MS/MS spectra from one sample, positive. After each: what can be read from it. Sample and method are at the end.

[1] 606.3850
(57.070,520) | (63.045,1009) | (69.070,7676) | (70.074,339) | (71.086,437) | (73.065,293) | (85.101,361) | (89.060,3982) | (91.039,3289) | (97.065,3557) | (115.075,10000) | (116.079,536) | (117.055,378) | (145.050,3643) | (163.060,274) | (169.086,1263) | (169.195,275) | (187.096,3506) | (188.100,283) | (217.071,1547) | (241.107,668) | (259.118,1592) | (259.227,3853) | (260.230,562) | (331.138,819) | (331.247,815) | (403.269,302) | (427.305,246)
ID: Ion formula probably C30H56NO11+. (p = 0.53). Elutes at 5.7 min.
Annotated peaks: 331.247 C18H35O5+; 331.138 C15H23O8+; 259.227 C15H31O3+; 259.118 C12H19O6+; 241.107 C12H17O5+; 217.071 C9H13O6+; 187.096 C9H15O4+; 169.086 C9H13O3+; 145.050 C6H9O4+; 115.075 C6H11O2+; 97.065 C6H9O+; 91.039 C3H7O3+; 89.060 C4H9O2+; 71.086 C5H11+; 69.070 C5H9+; 63.045 C2H7O2+; 57.070 C4H9+

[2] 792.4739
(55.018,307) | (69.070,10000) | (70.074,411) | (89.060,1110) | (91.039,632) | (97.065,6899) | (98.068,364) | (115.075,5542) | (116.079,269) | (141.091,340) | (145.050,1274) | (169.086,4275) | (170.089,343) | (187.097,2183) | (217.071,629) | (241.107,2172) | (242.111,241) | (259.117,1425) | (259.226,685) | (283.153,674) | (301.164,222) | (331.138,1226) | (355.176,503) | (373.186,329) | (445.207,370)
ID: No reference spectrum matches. No confident formula. By mass alone: 91.039 C3H7O3+, 89.060 C4H9O2+, 69.070 C5H9+. Elutes at 5.8 min.

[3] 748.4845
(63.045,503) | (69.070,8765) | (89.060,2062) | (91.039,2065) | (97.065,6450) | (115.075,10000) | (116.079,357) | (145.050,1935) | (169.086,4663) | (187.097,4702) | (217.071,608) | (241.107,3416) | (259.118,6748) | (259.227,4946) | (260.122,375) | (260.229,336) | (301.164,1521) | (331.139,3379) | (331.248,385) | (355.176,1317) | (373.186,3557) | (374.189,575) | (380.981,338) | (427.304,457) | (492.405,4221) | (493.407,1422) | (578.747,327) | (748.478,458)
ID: Ion formula probably C38H70NO13+. (p = 0.84). Elutes at 5.8 min.
Annotated peaks: 748.478 C38H70NO13+ (precursor); 492.405 C30H54NO4+; 427.304 C24H43O6+; 373.186 C18H29O8+; 355.176 C18H27O7+; 331.139 C15H23O8+; 301.164 C15H25O6+; 259.227 C15H31O3+; 259.118 C12H19O6+; 241.107 C12H17O5+; 217.071 C9H13O6+; 187.097 C9H15O4+; 169.086 C9H13O3+; 145.050 C6H9O4+; 115.075 C6H11O2+; 97.065 C6H9O+; 91.039 C3H7O3+; 89.060 C4H9O2+; 69.070 C5H9+; 63.045 C2H7O2+

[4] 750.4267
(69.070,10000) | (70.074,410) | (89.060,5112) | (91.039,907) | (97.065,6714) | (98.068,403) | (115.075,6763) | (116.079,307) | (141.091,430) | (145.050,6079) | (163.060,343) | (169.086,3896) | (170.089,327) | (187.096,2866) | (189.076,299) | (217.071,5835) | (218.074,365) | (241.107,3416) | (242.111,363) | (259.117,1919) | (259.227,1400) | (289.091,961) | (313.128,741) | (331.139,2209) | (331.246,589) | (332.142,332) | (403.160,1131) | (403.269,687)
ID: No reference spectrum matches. Tentative formulas, best first: C36H64NO15+ 0.17. By mass alone: 91.039 C3H7O3+, 89.060 C4H9O2+, 69.070 C5H9+. Elutes at 5.8 min.

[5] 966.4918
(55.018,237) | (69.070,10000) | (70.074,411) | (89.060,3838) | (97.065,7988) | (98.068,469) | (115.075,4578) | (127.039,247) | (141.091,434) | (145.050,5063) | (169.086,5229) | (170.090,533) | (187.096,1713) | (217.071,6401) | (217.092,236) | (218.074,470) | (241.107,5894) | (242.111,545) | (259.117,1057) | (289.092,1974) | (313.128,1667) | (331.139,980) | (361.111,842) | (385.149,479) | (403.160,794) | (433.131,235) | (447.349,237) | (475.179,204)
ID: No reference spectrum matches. No confident formula. By mass alone: 89.060 C4H9O2+, 69.070 C5H9+. Elutes at 5.8 min.

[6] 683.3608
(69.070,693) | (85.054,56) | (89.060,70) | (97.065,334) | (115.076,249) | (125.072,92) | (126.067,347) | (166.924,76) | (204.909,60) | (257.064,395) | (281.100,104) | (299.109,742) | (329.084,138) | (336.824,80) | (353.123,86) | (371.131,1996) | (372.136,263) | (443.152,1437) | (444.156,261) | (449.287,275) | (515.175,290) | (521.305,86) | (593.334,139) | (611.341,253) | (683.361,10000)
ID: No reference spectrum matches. No confident formula. By mass alone: 115.076 C6H11O2+, 97.065 C6H9O+, 69.070 C5H9+. Elutes at 5.7 min.

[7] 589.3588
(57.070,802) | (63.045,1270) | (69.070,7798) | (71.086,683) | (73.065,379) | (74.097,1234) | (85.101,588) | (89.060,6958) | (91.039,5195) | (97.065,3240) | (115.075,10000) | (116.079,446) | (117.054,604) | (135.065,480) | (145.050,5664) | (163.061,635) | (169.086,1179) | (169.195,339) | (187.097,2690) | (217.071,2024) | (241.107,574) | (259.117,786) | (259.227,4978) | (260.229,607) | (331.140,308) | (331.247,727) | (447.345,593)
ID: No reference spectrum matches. No confident formula. By mass alone: 117.054 C5H9O3+, 91.039 C3H7O3+, 89.060 C4H9O2+, 85.101 C6H13+, 74.097 C4H12N+, 71.086 C5H11+, 69.070 C5H9+, 63.045 C2H7O2+, 57.070 C4H9+. Elutes at 5.7 min.

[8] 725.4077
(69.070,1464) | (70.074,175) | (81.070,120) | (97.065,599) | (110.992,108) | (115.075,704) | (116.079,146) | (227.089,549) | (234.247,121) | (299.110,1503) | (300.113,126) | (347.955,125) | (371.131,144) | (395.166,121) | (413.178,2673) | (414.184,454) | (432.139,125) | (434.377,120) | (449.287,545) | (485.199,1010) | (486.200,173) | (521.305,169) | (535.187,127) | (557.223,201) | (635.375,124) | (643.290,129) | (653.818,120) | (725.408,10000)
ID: Likely formula C36H62O13 ([M+Na]+, ion C36H62NaO13+). Another ion of the same compound would help confirm this. (p = 0.81). Elutes at 5.8 min.
Annotated peaks: 725.408 C36H62NaO13+ (precursor); 557.223 C24H38NaO13+; 485.199 C21H34NaO11+; 449.287 C24H42NaO6+; 371.131 C15H24NaO9+; 299.110 C12H20NaO7+; 227.089 C9H16NaO5+; 115.075 C6H11O2+; 110.992 CH3O6+; 97.065 C6H9O+; 81.070 C6H9+; 69.070 C5H9+

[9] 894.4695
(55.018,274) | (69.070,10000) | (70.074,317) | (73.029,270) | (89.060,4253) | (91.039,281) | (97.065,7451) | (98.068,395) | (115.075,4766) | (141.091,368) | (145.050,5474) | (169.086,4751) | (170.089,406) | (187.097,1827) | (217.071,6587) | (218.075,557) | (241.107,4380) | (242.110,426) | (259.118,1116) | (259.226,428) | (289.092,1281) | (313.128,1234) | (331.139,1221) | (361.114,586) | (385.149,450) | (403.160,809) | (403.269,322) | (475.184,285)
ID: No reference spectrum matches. No confident formula. By mass alone: 89.060 C4H9O2+, 69.070 C5H9+. Elutes at 5.8 min.

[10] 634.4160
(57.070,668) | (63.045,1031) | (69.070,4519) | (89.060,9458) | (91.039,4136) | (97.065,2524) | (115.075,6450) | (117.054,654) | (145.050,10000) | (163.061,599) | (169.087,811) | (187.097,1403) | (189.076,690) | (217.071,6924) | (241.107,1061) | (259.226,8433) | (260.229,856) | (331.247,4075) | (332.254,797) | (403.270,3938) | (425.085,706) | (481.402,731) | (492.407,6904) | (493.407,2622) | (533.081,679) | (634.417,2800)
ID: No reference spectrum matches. No confident formula. By mass alone: 169.087 C9H13O3+, 117.054 C5H9O3+, 91.039 C3H7O3+, 89.060 C4H9O2+, 69.070 C5H9+, 63.045 C2H7O2+, 57.070 C4H9+. Elutes at 5.7 min.

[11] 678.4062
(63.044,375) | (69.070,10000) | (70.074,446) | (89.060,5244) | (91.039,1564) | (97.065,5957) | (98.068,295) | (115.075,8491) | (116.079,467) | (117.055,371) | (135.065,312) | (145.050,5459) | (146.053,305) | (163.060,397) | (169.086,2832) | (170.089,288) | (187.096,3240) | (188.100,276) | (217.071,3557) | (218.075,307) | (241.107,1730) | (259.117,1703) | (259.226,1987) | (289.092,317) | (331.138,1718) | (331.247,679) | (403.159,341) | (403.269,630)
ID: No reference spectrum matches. Tentative formulas, best first: C33H60NO13+ 0.13. By mass alone: 91.039 C3H7O3+, 89.060 C4H9O2+, 69.070 C5H9+. Elutes at 5.7 min.

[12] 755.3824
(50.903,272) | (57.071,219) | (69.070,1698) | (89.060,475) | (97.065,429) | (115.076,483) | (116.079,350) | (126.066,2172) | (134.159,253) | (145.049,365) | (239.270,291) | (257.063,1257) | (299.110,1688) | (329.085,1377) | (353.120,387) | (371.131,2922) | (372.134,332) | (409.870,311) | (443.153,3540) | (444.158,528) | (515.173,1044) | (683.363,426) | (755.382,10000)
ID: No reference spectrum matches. No confident formula. By mass alone: 115.076 C6H11O2+, 89.060 C4H9O2+, 69.070 C5H9+, 57.071 C4H9+. Elutes at 5.8 min.

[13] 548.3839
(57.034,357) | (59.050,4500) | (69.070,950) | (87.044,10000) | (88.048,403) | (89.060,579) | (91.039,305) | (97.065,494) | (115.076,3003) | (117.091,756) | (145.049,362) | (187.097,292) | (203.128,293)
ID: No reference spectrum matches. No confident formula. By mass alone: 89.060 C4H9O2+, 87.044 C4H7O2+, 69.070 C5H9+, 59.050 C3H7O+. Elutes at 5.7 min.

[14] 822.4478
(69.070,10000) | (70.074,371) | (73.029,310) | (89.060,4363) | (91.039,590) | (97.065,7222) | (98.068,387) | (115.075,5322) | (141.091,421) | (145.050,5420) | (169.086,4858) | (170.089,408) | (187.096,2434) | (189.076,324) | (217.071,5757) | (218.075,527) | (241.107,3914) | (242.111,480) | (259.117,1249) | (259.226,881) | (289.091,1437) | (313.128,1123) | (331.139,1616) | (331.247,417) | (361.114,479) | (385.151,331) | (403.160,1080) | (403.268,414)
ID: Ion formula probably C39H68NO17+. (p = 0.53). Elutes at 5.8 min.
Annotated peaks: 403.268 C21H39O7+; 403.160 C18H27O10+; 361.114 C15H21O10+; 331.247 C18H35O5+; 331.139 C15H23O8+; 313.128 C15H21O7+; 289.091 C12H17O8+; 259.226 C15H31O3+; 259.117 C12H19O6+; 241.107 C12H17O5+; 217.071 C9H13O6+; 187.096 C9H15O4+; 169.086 C9H13O3+; 145.050 C6H9O4+; 141.091 C8H13O2+; 115.075 C6H11O2+; 97.065 C6H9O+; 91.039 C3H7O3+; 89.060 C4H9O2+; 69.070 C5H9+

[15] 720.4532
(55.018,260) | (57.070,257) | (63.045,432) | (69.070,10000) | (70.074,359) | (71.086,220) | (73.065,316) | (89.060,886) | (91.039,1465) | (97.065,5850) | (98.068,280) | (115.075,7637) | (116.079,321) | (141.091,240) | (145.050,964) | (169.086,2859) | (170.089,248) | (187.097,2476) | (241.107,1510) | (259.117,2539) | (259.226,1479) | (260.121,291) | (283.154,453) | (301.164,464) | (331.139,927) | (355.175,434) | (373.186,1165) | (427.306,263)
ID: Likely formula C36H62O13 ([M+NH4]+, ion C36H66NO13+). (p = 0.87). Elutes at 5.8 min.
Annotated peaks: 373.186 C18H29O8+; 355.175 C18H27O7+; 331.139 C15H23O8+; 301.164 C15H25O6+; 283.154 C15H23O5+; 259.226 C15H31O3+; 259.117 C12H19O6+; 241.107 C12H17O5+; 187.097 C9H15O4+; 169.086 C9H13O3+; 145.050 C6H9O4+; 115.075 C6H11O2+; 97.065 C6H9O+; 91.039 C3H7O3+; 89.060 C4H9O2+; 69.070 C5H9+; 63.045 C2H7O2+

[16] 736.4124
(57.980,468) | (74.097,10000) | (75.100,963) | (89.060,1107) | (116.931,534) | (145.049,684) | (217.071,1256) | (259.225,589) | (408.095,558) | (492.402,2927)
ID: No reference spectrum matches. No confident formula. By mass alone: 89.060 C4H9O2+, 74.097 C4H12N+. Elutes at 5.7 min.

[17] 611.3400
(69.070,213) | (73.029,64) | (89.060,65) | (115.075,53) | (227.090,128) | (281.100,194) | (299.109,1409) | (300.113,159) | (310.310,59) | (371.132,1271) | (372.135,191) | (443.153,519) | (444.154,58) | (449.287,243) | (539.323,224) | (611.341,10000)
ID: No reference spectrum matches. No confident formula. Precursor loses C6H10O5 to 449.287. By mass alone: 69.070 C5H9+. Elutes at 5.7 min.

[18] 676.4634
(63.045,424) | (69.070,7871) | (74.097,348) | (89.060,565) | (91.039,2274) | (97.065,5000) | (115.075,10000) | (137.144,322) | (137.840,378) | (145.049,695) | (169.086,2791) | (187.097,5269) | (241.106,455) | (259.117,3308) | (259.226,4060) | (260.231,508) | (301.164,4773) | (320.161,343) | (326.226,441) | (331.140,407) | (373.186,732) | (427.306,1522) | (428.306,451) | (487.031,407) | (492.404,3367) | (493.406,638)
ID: Ion formula probably C35H66NO11+. (p = 0.55). Elutes at 5.8 min.
Annotated peaks: 492.404 C30H54NO4+; 427.306 C24H43O6+; 373.186 C18H29O8+; 331.140 C15H23O8+; 301.164 C15H25O6+; 259.226 C15H31O3+; 259.117 C12H19O6+; 241.106 C12H17O5+; 187.097 C9H15O4+; 169.086 C9H13O3+; 145.049 C6H9O4+; 115.075 C6H11O2+; 97.065 C6H9O+; 91.039 C3H7O3+; 89.060 C4H9O2+; 69.070 C5H9+; 63.045 C2H7O2+
Candidates, with the chance of each: Antibiotic X 14873A, CCC(C(=O)C(C)C(O)C(C)C1OC(O)(CC(=O)O)C(CC)C(O)C1C)C1OC(C)(C2(O)OC(CC)(C(O)CC)CC2C)CC1C as [M+NH4]+ (0.14); CCC1OC(=O)C(C)C(OC2CC(C)(OC)CC(C)O2)C(C)C(OC2OC(C)CCC2O)C(C)(O)CC(C)CNC(C)C(O)C1(C)O as [M+H]+ (0.04); CCC1OC(=O)C(C)C(OC2CC(C)C(CO)C(C)O2)C(C)C(OC2OC(C)CCC2O)C(C)(O)CC(C)CNC(C)C(O)C1(C)O as [M+H]+ (0.04); not listed (0.78)

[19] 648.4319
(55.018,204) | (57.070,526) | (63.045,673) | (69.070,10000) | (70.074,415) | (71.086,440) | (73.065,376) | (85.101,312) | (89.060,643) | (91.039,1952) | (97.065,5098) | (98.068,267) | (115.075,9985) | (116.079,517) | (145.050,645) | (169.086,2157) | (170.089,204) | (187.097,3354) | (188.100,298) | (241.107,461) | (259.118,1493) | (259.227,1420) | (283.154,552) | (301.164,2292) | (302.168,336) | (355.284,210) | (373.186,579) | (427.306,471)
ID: Likely formula C33H58O11 ([M+NH4]+, ion C33H62NO11+). (p = 0.76). Elutes at 5.8 min.
Annotated peaks: 427.306 C24H43O6+; 373.186 C18H29O8+; 301.164 C15H25O6+; 283.154 C15H23O5+; 259.227 C15H31O3+; 259.118 C12H19O6+; 241.107 C12H17O5+; 187.097 C9H15O4+; 169.086 C9H13O3+; 145.050 C6H9O4+; 115.075 C6H11O2+; 97.065 C6H9O+; 91.039 C3H7O3+; 89.060 C4H9O2+; 71.086 C5H11+; 69.070 C5H9+; 63.045 C2H7O2+; 57.070 C4H9+

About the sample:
Species: Rattus norvegicus
Acquired on: Q Exactive
Run details: material: feces
Study: ONR RatStudy
